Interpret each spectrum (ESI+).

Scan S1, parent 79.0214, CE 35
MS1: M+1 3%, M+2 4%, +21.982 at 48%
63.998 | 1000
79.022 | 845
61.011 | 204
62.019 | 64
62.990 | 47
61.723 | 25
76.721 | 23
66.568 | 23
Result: [M+H]+ of C2H6OS: Dimethyl sulfoxide, C[S+](C)[O-]. Observed at 9.2 min.
Ranked candidates for C2H6OS [M+H]+: 0.90 Dimethyl sulfoxide, C[S+](C)[O-]; 0.10 not listed
Fragment ions: 61.011 = C2H5S+ (loss of H2O); 62.990 = CH3OS+ (loss of CH4); 79.022 = precursor

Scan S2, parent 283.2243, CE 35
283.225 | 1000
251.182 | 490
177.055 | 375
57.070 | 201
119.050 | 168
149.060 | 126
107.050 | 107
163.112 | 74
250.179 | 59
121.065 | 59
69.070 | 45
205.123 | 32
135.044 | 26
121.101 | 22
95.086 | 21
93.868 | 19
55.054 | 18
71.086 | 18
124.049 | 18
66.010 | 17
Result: Composition C15H32NaO3+; not identified further. This ion alone may not settle the call. The spectrum may be mixed. Observed at 9.3 min.

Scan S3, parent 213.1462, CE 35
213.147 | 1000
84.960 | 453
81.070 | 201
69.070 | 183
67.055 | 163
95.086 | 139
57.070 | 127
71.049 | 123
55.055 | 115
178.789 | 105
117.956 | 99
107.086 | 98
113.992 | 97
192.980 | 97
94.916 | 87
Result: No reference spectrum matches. No confident formula. By mass alone: 57.070 C4H9+. The spectrum may be mixed. Observed at 9.2 min.

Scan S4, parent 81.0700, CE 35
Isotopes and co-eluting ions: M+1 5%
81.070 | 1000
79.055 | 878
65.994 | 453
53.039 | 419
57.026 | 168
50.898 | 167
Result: Ion formula probably C6H9+. Possibly formed in the source. Observed at 9.1 min.

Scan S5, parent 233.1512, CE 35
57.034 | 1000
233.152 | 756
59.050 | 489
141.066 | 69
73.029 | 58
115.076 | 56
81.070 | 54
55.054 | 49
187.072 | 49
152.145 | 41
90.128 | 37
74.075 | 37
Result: Likely formula C13H22O2 ([M+Na]+, ion C13H22NaO2+). This ion alone may not settle the call. The spectrum may be mixed. Observed at 9.0 min.
Fragment ions: 55.054 = C4H7+; 57.034 = C3H5O+; 59.050 = C3H7O+; 73.029 = C3H5O2+; 81.070 = C6H9+; 115.076 = C6H11O2+; 233.152 = precursor

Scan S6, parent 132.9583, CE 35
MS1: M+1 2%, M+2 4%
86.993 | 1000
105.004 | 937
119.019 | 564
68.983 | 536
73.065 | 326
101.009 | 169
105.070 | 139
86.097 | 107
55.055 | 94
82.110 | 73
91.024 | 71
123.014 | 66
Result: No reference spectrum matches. No confident formula. Observed at 9.3 min.

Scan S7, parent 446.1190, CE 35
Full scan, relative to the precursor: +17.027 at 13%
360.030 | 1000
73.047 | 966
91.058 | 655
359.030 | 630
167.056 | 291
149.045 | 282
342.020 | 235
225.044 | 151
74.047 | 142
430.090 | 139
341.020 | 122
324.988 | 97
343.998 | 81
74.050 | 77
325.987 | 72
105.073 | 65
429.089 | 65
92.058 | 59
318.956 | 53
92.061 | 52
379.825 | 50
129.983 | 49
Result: Likely siloxane background ion. Observed at 9.0 min.

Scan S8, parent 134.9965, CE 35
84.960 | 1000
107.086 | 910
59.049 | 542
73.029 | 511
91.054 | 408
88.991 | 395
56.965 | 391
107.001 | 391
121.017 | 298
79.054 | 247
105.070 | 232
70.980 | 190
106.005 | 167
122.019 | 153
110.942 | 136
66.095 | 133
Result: Likely metal adduct ion. This scan alone may not settle the call. The spectrum may be mixed. Observed at 9.1 min.

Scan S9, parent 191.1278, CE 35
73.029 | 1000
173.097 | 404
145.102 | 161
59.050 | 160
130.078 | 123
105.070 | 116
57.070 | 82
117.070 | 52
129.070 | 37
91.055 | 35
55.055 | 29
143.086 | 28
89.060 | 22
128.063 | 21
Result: Ion formula probably C9H19O4+. This spectrum alone may not be enough to confirm it. The spectrum may be mixed. Observed at 9.2 min.
Ranked candidates for C9H18O4 [M+H]+: 0.19 2-(2-butoxyethoxy)ethyl formate, CCCCOCCOCCOC=O; 0.81 not listed
Fragment ions: 57.070 = C4H9+; 59.050 = C3H7O+; 73.029 = C3H5O2+; 105.070 = C8H9+ (loss of CH10O4)

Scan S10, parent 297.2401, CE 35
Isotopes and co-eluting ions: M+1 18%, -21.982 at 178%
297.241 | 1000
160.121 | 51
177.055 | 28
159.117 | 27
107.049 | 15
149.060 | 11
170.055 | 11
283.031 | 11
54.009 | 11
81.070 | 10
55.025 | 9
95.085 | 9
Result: Composition C16H34NaO3+; not identified further. This ion alone may not settle the call. Observed at 9.2 min.

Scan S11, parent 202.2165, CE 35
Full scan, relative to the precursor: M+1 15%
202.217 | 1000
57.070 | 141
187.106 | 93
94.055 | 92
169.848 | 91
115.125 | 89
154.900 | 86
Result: Ion formula probably C12H28NO+. Observed at 9.0 min.

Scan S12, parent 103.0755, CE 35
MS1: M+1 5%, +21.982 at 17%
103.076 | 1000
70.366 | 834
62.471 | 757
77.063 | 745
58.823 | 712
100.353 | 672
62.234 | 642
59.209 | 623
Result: Composition C5H11O2+; not identified further. This scan alone may not settle the call. Much of the strong signal is not assigned to this ion. Observed at 9.1 min.

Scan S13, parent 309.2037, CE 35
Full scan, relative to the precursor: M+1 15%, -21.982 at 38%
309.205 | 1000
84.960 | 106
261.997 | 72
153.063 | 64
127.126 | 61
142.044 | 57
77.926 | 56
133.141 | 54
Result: Ion formula probably C16H30NaO4+. This scan alone may not settle the call. Observed at 9.1 min.

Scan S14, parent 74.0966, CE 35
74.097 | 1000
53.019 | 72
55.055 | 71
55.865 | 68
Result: Ion formula probably C4H12N+. This scan alone may not settle the call. Observed at 9.2 min.

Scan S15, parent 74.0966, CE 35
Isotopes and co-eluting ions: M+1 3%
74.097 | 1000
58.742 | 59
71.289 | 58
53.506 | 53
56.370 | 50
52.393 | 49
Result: Ion formula probably C4H12N+. This scan alone may not settle the call. Observed at 9.1 min.

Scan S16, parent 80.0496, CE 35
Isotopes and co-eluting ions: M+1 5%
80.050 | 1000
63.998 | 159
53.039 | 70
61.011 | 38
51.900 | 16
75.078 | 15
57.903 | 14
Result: Ion formula probably C5H6N+. Observed at 9.1 min.

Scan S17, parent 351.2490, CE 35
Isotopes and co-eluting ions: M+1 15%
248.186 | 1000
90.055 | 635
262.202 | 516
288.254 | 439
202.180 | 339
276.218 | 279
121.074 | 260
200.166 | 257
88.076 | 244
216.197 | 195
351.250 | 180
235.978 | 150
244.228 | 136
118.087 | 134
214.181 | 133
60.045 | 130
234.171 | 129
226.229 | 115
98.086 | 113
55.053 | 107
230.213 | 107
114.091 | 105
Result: Ion formula probably C16H35N2O6+. Observed at 9.1 min.
Fragment ions: 60.045 = C2H6NO+; 88.076 = C4H10NO+; 90.055 = C3H8NO2+; 114.091 = C6H12NO+; 118.087 = C5H12NO2+; 200.166 = C11H22NO2+; 202.180 = C11H24NO2+; 214.181 = C12H24NO2+; 216.197 = C12H26NO2+; 230.213 = C13H28NO2+; 234.171 = C11H24NO4+; 244.228 = C14H30NO2+; 248.186 = C12H26NO4+; 262.202 = C13H28NO4+ (loss of C3H7NO2); 276.218 = C14H30NO4+ (loss of C2H5NO2); 351.250 = precursor

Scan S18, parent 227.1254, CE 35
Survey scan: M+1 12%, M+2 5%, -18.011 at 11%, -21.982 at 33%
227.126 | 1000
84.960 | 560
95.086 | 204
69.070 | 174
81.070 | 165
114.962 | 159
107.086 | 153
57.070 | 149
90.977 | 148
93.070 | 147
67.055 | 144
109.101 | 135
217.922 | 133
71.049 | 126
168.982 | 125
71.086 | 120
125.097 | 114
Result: Ion formula probably C10H20NaO4+. This spectrum alone may not be enough to confirm it. Observed at 9.0 min.
Fragment ions: 57.070 = C4H9+; 67.055 = C5H7+; 69.070 = C5H9+; 71.049 = C4H7O+; 71.086 = C5H11+; 81.070 = C6H9+; 93.070 = C7H9+; 95.086 = C7H11+; 107.086 = C8H11+; 109.101 = C8H13+; 125.097 = C8H13O+; 227.126 = precursor

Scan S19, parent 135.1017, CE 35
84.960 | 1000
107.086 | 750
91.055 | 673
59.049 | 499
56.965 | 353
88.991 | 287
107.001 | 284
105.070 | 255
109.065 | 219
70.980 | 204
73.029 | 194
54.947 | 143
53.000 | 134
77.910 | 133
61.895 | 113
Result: Ion formula probably C6H15O3+. Much of the strong signal is not assigned to this ion. The spectrum may be mixed. Observed at 9.1 min.

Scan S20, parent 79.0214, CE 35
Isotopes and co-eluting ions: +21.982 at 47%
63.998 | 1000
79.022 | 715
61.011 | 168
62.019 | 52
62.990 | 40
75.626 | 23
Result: [M+H]+ of C2H6OS: Dimethyl sulfoxide, C[S+](C)[O-]. Observed at 9.1 min.
Ranked candidates for C2H6OS [M+H]+: 0.90 Dimethyl sulfoxide, C[S+](C)[O-]; 0.10 not listed
Fragment ions: 61.011 = C2H5S+ (loss of H2O); 62.990 = CH3OS+ (loss of CH4); 79.022 = precursor

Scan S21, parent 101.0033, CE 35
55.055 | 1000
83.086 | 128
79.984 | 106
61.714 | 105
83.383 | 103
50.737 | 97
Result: Composition C2H6NaOS+; not identified further. This ion alone may not settle the call. Much of the strong signal is not assigned to this ion. The spectrum may be mixed. Observed at 9.1 min.

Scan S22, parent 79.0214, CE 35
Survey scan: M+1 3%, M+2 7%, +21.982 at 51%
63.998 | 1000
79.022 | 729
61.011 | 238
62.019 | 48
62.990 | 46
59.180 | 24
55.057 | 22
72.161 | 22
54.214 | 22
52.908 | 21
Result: [M+H]+ of C2H6OS, probably Dimethyl sulfoxide, C[S+](C)[O-]. This scan alone may not settle the call. Observed at 9.0 min.
Ranked candidates for C2H6OS [M+H]+: 0.84 Dimethyl sulfoxide, C[S+](C)[O-]; 0.16 not listed
Fragment ions: 61.011 = C2H5S+ (loss of H2O); 62.990 = CH3OS+ (loss of CH4); 79.022 = precursor

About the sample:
Sample origin: Vibrio cholerae
Instrument: Thermo Fusion Orbitrap
Study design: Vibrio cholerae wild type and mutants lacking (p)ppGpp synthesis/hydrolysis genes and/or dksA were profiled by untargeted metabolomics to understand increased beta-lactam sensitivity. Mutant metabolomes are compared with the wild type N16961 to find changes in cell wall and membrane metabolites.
Strain: N16961 background
Method: rp pos
Material: bacterial cells
This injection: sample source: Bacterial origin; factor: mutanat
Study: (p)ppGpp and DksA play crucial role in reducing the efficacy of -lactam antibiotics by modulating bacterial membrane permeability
